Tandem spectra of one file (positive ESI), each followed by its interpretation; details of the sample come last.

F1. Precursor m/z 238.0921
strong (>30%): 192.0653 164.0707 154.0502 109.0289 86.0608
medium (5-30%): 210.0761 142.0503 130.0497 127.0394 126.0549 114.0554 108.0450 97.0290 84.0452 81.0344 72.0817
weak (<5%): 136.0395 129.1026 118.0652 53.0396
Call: Small ions: 130.0497 C5H8NO3+, 114.0554 C5H8NO2+, 109.0289 C6H5O2+, 108.0450 C6H6NO+, 97.0290 C5H5O2+. tR 0.3 min.

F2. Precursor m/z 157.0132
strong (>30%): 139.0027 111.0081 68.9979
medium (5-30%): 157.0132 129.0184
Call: Small ions: 129.0184 C5H5O4+, 111.0081 C5H3O3+. tR 0.3 min.

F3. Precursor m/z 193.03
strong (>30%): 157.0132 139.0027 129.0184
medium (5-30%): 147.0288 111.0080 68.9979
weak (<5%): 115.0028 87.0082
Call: Unassigned. tR 0.3 min.

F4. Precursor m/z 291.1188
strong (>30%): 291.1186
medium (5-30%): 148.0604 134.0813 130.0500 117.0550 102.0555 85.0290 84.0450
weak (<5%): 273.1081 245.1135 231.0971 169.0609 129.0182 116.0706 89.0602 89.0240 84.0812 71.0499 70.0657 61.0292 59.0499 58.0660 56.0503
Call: Small ions: 169.0609 C7H9N2O3+, 148.0604 C5H10NO4+, 134.0813 C5H12NO3+, 130.0500 C5H8NO3+, 129.0182 C5H5O4+, 117.0550 C5H9O3+, 116.0706 C5H10NO2+, 102.0555 C4H8NO2+, 89.0602 C4H9O2+, 85.0290 C4H5O2+, 84.0450 C4H6NO+, 70.0657 C4H8N+. Often a marker: 84.0450 (glutamate or glutamine fragment); isomers are possible. tR 0.3 min.

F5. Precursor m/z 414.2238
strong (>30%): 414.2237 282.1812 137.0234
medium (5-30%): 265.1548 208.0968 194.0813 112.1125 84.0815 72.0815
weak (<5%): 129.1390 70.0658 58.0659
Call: Small ions: 112.1125 C7H14N+. tR 0.4 min.

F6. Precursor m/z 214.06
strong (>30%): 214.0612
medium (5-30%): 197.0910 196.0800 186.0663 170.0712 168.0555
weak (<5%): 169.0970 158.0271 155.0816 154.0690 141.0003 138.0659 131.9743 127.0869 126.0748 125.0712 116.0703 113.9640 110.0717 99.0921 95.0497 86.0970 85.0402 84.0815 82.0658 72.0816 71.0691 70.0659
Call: Small ions: 170.0712 C10H8N3+, 168.0555 C10H6N3+, 110.0717 C5H8N3+, 95.0497 C6H7O+, 85.0402 C3H5N2O+. tR 0.4 min.

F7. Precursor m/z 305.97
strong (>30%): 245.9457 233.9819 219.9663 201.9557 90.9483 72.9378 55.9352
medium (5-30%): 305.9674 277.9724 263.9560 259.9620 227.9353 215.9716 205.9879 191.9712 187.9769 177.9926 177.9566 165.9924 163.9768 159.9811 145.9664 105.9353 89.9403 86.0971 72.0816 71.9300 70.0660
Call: Likely inorganic or metal-containing ion. tR 0.4 min.

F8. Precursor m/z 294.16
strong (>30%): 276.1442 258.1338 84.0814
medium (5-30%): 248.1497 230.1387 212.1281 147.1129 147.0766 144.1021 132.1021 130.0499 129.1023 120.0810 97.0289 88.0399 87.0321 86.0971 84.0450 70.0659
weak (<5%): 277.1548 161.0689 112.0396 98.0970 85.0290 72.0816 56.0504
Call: Small ions: 147.1129 C6H15N2O2+, 147.0766 C5H11N2O3+, 144.1021 C7H14NO2+, 132.1021 C6H14NO2+, 129.1023 C6H13N2O+, 120.0810 C8H10N+, 88.0399 C3H6NO2+, 84.0450 C4H6NO+. Often a marker: 120.0810 (phenylalanine immonium); isomers are possible. tR 0.4 min.

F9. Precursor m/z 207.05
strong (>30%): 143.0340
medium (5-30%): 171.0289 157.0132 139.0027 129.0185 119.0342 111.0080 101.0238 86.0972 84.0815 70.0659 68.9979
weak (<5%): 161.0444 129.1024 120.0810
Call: Small ions: 143.0340 C6H7O4+, 129.0185 C5H5O4+, 119.0342 C4H7O4+, 101.0238 C4H5O3+. tR 0.5 min.

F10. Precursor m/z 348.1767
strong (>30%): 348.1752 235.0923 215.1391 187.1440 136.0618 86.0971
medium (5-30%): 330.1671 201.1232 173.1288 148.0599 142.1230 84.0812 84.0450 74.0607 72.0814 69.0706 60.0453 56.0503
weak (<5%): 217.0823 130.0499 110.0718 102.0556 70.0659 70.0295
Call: Small ions: 173.1288 C8H17N2O2+, 142.1230 C8H16NO+, 136.0618 C5H6N5+, 86.0971 C5H12N+, 84.0812 C5H10N+, 84.0450 C4H6NO+, 72.0814 C4H10N+. Often a marker: 136.0618 (protonated adenine), 86.0971 (leucine or isoleucine immonium); isomers are possible. tR 0.5 min.

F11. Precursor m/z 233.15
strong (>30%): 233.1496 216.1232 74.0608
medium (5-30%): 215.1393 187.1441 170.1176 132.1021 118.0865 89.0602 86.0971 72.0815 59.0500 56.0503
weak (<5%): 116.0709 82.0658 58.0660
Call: Small ions: 170.1176 C9H16NO2+, 132.1021 C6H14NO2+, 118.0865 C5H12NO2+, 89.0602 C4H9O2+, 86.0971 C5H12N+. Often a marker: 86.0971 (leucine or isoleucine immonium); isomers are possible. tR 0.7 min.

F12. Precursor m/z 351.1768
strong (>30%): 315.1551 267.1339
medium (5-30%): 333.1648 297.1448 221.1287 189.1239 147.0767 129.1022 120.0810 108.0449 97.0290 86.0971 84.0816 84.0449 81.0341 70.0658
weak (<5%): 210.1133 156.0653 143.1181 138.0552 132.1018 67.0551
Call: Small ions: 147.0767 C5H11N2O3+, 129.1022 C6H13N2O+, 120.0810 C8H10N+, 108.0449 C6H6NO+, 97.0290 C5H5O2+, 84.0449 C4H6NO+, 81.0341 C5H5O+. tR 0.7 min.

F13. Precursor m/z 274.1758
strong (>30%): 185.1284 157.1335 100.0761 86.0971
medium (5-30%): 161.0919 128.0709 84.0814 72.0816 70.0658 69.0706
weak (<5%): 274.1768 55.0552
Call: Small ions: 161.0919 C6H13N2O3+, 157.1335 C8H17N2O+, 128.0709 C6H10NO2+, 100.0761 C5H10NO+, 86.0971 C5H12N+, 84.0814 C5H10N+. Often a marker: 86.0971 (leucine or isoleucine immonium); isomers are possible. tR 0.7 min.

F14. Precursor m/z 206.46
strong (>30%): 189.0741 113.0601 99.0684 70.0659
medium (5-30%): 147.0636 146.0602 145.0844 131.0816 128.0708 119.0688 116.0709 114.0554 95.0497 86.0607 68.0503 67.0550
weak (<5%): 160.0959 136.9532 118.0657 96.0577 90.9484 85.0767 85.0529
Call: No annotation. tR 0.8 min.

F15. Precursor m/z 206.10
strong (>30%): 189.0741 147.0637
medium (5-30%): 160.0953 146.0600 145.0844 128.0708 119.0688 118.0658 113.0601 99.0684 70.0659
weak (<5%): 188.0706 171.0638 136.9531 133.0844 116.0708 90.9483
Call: Probably not a sample metabolite as such: magnesium adduct ion, MgC8H17NO2Na+. tR 0.9 min.

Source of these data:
Organism: Penicillium viridicatum
Mass spectrometer: Q Exactive Plus
Preparation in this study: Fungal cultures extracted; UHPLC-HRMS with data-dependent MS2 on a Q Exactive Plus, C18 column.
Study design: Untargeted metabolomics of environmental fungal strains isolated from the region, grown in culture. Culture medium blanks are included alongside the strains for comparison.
Method: UHPLC-HRMS ddMS2 C18 Q Exactive Plus
Project: environmental fungi dataset 01
Keywords: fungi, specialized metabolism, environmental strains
